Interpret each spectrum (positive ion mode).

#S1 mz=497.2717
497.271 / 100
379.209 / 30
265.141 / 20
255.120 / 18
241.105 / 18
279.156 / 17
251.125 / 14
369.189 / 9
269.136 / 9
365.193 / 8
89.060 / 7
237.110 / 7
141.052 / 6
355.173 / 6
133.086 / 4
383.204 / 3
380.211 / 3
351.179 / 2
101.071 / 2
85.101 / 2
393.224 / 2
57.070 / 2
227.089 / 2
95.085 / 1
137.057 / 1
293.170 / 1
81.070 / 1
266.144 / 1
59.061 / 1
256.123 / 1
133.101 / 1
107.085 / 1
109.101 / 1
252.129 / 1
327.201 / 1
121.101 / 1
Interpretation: Ion formula probably C24H42NaO9+. RT 279 s.
Peak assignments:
- 57.070: C4H9+
- 81.070: C6H9+
- 85.101: C6H13+
- 89.060: C4H9O2+
- 95.085: C7H11+
- 107.085: C8H11+
- 109.101: C8H13+
- 133.086: C6H13O3+
- 133.101: C10H13+
- 137.057: C6H10NaO2+
- 141.052: C5H10NaO3+
- 227.089: C9H16NaO5+
- 237.110: C11H18NaO4+
- 241.105: C10H18NaO5+
- 251.125: C12H20NaO4+
- 255.120: C11H20NaO5+
- 265.141: C13H22NaO4+
- 269.136: C12H22NaO5+
- 279.156: C14H24NaO4+
- 351.179: C17H28NaO6+
- 355.173: C16H28NaO7+
- 365.193: C18H30NaO6+
- 369.189: C17H30NaO7+
- 379.209: C19H32NaO6+
- 383.204: C18H32NaO7+
- 393.224: C20H34NaO6+
- 497.271: C24H42NaO9+ precursor

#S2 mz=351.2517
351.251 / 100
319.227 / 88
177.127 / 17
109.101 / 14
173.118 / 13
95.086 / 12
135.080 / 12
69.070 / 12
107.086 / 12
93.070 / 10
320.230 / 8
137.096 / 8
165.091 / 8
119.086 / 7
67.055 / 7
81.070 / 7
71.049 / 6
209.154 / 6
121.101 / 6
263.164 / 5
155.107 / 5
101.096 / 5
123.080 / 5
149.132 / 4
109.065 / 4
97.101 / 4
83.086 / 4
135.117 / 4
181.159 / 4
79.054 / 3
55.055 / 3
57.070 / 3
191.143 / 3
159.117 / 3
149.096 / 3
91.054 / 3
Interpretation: Ion C21H35O4+, likely [M+H]+ of C21H34O4; structure open. RT 279 s.
Peak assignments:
- 67.055: C5H7+
- 69.070: C5H9+
- 71.049: C4H7O+
- 81.070: C6H9+
- 83.086: C6H11+
- 93.070: C7H9+
- 95.086: C7H11+
- 97.101: C7H13+
- 101.096: C6H13O+
- 107.086: C8H11+
- 109.065: C7H9O+
- 109.101: C8H13+
- 119.086: C9H11+
- 121.101: C9H13+
- 123.080: C8H11O+
- 135.080: C9H11O+
- 135.117: C10H15+
- 137.096: C9H13O+
- 149.132: C11H17+
- 155.107: C9H15O2+
- 165.091: C10H13O2+
- 173.118: C9H17O3+
- 177.127: C12H17O+
- 181.159: C12H21O+
- 209.154: C13H21O2+
- 263.164: C16H23O3+ (loss of C5H12O)
- 319.227: C20H31O3+ (loss of CH4O)
- 351.251: C21H35O4+ precursor

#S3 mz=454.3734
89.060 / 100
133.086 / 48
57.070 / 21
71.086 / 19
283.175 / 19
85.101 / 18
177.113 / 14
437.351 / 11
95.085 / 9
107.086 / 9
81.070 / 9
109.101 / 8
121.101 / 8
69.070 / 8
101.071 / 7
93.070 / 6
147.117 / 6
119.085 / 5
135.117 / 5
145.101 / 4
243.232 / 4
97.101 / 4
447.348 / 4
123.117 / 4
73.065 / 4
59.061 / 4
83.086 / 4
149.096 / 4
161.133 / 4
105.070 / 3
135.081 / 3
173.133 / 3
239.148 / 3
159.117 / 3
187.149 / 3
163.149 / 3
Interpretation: Tentatively CCCCCCCCCCCOCCOCCOCCOCCOCCOCCO or a related isomer (C23H48O7, [M+NH4]+). Likely class: Organooxygen compounds. RT 280 s.
Structure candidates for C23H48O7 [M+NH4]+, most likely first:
- CCCCCCCCCCCOCCOCCOCCOCCOCCOCCO, p=0.63
- not listed, p=0.37
Peak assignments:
- 57.070: C4H9+
- 69.070: C5H9+
- 71.086: C5H11+
- 81.070: C6H9+
- 85.101: C6H13+
- 89.060: C4H9O2+
- 93.070: C7H9+
- 95.085: C7H11+
- 97.101: C7H13+
- 107.086: C8H11+
- 109.101: C8H13+
- 119.085: C9H11+
- 121.101: C9H13+
- 123.117: C9H15+
- 133.086: C6H13O3+
- 135.117: C10H15+
- 145.101: C11H13+
- 147.117: C11H15+
- 177.113: C8H17O4+
- 243.232: C15H31O2+
- 283.175: C12H27O7+

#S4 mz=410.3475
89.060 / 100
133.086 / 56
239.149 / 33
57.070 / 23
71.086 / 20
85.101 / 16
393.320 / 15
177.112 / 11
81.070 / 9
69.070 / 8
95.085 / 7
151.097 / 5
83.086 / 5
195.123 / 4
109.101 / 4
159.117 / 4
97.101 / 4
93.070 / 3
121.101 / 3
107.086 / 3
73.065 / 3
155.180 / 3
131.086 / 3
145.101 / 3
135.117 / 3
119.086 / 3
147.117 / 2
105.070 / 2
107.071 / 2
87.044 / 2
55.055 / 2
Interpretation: Tentatively 2-[2-[2-[2-(2-undecoxyethoxy)ethoxy]ethoxy]ethoxy]ethanol, CCCCCCCCCCCOCCOCCOCCOCCOCCO or a related isomer (C21H44O6, [M+NH4]+). Likely class: Organooxygen compounds. RT 280 s.
Structure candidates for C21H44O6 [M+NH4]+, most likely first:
- 2-[2-[2-[2-(2-undecoxyethoxy)ethoxy]ethoxy]ethoxy]ethanol, CCCCCCCCCCCOCCOCCOCCOCCOCCO, p=0.55
- CC(C)CCCCCCCCOCCOCCOCCOCCOCCO, p=0.06
- CCCCCCCC(C)CCOCCOCCOCCOCCOCCO, p=0.05
- CCC(C)CCCCCCCOCCOCCOCCOCCOCCO, p=0.05
- not listed, p=0.29
Peak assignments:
- 57.070: C4H9+
- 69.070: C5H9+
- 71.086: C5H11+
- 81.070: C6H9+
- 83.086: C6H11+
- 85.101: C6H13+
- 95.085: C7H11+
- 151.097: C6H15O4+
- 195.123: C8H19O5+
- 239.149: C10H23O6+
- 393.320: C21H45O6+ (loss of NH3)

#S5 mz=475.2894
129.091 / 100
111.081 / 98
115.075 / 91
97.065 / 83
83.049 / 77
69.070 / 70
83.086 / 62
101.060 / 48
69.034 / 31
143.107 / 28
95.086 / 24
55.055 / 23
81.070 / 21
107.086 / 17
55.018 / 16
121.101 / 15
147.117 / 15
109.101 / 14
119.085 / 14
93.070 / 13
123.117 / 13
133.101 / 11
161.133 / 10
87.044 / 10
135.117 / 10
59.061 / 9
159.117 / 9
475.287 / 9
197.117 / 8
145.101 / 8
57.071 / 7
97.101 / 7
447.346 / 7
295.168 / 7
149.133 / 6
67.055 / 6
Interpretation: Ion formula probably C24H43O9+. RT 280 s.
Structure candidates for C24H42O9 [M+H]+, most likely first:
- CC1CC(O)CCC(OC2CC(C)C(O)C(C)O2)C(C)C(=O)OCC(C)(O)C(O)C(C)C1=O, p=0.10
- CCCC1OC(C)CC(CC(O)CC(CC(C)OC(C)=O)OC(=O)C(C)CC(=O)C(C)O)O1, p=0.05
- COC1(C)CC(OC2CCC(C)(O)CC(C)C(=O)C(C)C(O)C(O)COC(=O)C2C)OC1C, p=0.04
- not listed, p=0.81
Peak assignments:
- 55.018: C3H3O+
- 55.055: C4H7+
- 57.071: C4H9+
- 67.055: C5H7+
- 69.034: C4H5O+
- 69.070: C5H9+
- 81.070: C6H9+
- 83.049: C5H7O+
- 83.086: C6H11+
- 87.044: C4H7O2+
- 93.070: C7H9+
- 95.086: C7H11+
- 97.065: C6H9O+
- 97.101: C7H13+
- 101.060: C5H9O2+
- 107.086: C8H11+
- 109.101: C8H13+
- 111.081: C7H11O+
- 115.075: C6H11O2+
- 119.085: C9H11+
- 121.101: C9H13+
- 123.117: C9H15+
- 129.091: C7H13O2+
- 133.101: C10H13+
- 135.117: C10H15+
- 143.107: C8H15O2+
- 145.101: C11H13+
- 147.117: C11H15+
- 149.133: C11H17+
- 159.117: C12H15+
- 161.133: C12H17+
- 197.117: C11H17O3+
- 475.287: C24H43O9+ precursor

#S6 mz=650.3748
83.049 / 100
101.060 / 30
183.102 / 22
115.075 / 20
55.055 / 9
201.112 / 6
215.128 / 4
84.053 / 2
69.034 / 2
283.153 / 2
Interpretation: Ion C31H56NO13+, likely [M+NH4]+ of C31H52O13; structure open. Likely class: Carboxylic acids and derivatives. RT 282 s.
Structure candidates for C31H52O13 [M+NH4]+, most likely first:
- COC(=O)C(OC(=O)C(OC(=O)C(OC(=O)C(OC(=O)C(OC(=O)C(O)C(C)C)C(C)C)C(C)C)C(C)C)C(C)C)C(C)C, p=0.10
- not listed, p=0.90
Peak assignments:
- 55.055: C4H7+
- 83.049: C5H7O+
- 101.060: C5H9O2+
- 115.075: C6H11O2+
- 183.102: C10H15O3+
- 201.112: C10H17O4+

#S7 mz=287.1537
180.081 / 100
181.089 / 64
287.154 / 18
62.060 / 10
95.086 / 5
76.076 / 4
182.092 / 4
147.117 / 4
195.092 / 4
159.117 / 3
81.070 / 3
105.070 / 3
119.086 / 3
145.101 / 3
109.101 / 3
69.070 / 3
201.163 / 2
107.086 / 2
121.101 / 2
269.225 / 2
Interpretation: Ion formula probably C20H19N2+. RT 283 s.
Peak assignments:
- 95.086: C7H11+
- 180.081: C13H10N+
- 181.089: C13H11N+•
- 287.154: C20H19N2+ precursor

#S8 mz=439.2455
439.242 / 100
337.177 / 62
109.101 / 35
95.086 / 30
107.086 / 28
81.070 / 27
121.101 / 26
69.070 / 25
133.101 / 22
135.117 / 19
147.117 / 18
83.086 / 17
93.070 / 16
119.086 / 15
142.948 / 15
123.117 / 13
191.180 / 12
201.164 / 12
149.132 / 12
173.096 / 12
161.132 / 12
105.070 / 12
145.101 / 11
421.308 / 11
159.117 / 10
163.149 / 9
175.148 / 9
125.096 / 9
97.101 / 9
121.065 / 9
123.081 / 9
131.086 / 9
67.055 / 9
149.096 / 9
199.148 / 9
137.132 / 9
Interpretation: Tentative formulas, best first: C20H40O8P+ (score 0.57, explains 96%); C25H36NaO5+ (score 0.10, explains 96%). Top candidate: [M+H]+ of C20H39O8P. If C20H40O8P+: assigned ions: 337.177 C15H30O6P+, 201.164 C15H21+, 199.148 C15H19+, 191.180 C14H23+, 175.148 C13H19+, 173.096 C12H13O+, 163.149 C12H19+, 161.132 C12H17+, 159.117 C12H15+, 149.132 C11H17+, 149.096 C10H13O+, 147.117 C11H15+, 145.101 C11H13+, 137.132 C10H17+, 135.117 C10H15+, 133.101 C10H13+, 131.086 C10H11+, 125.096 C8H13O+, 123.117 C9H15+, 123.081 C8H11O+, 121.101 C9H13+, 121.065 C8H9O+, 119.086 C9H11+, 109.101 C8H13+, 107.086 C8H11+, 105.070 C8H9+, 97.101 C7H13+, 95.086 C7H11+, 93.070 C7H9+, 83.086 C6H11+, 81.070 C6H9+, 69.070 C5H9+, 67.055 C5H7+. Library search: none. RT 283 s.

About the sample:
Source given for the study: environmental samples
Mass spectrometer: Q Exactive
Preparation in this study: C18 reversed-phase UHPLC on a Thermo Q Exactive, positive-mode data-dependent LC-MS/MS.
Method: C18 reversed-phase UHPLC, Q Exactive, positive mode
Data set: EMP 500 Metabolomics
Repository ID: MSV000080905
